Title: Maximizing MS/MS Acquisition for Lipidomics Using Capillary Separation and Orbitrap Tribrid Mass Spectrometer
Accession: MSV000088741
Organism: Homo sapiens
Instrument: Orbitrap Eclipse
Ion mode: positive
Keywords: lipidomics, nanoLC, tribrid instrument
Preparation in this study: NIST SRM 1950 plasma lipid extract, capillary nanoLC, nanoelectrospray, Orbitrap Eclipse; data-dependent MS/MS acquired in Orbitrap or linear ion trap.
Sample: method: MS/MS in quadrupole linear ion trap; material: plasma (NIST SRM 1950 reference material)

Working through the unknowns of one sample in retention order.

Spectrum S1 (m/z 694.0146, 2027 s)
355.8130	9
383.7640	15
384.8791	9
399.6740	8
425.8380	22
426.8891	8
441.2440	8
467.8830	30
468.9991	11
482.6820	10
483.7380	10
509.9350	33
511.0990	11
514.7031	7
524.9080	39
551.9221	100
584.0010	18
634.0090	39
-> Reads as inorganic or metal-containing ion.

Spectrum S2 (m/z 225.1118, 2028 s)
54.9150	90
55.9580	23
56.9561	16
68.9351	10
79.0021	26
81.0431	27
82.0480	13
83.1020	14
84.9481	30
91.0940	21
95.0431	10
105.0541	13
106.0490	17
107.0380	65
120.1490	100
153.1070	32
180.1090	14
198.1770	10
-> Tentative composition C12H17O4+. This scan alone may not settle the call. Much of the strong signal is not assigned to this ion.

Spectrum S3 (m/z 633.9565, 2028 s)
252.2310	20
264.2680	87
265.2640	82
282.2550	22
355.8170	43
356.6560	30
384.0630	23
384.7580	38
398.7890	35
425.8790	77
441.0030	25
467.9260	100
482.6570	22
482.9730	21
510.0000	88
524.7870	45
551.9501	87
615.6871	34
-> Reads as inorganic or metal-containing ion.

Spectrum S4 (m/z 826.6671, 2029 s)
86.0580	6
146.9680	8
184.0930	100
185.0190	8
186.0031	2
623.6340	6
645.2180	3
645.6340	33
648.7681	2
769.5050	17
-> Likely the lipid PC O-38:0 (C46H94NO7P, [M+Na]+). This ion alone may not settle the call.
Annotated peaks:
- 184.0930 = C7H15NNaO3+

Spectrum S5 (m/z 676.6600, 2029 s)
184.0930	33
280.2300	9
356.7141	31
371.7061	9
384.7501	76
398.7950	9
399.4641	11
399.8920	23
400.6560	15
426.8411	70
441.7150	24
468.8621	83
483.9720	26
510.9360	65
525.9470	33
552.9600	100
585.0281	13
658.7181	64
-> Reads as inorganic or metal-containing ion.

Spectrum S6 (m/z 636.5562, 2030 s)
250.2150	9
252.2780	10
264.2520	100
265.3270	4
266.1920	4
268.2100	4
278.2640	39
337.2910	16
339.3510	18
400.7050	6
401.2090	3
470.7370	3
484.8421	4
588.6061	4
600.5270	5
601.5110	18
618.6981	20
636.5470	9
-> Tentative composition C39H74NO5+. Much of the strong signal is not assigned to this ion.

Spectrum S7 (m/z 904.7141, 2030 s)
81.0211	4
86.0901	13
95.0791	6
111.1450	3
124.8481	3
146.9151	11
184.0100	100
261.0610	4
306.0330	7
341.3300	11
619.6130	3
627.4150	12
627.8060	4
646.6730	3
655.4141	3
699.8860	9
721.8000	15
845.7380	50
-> The ion is C52H100NNaO7P+. This ion alone may not settle the call.

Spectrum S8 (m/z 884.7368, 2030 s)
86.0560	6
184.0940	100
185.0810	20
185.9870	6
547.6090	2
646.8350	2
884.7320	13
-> Tentative composition C52H101NO7P+. The selected precursor is its M+2 isotope peak.
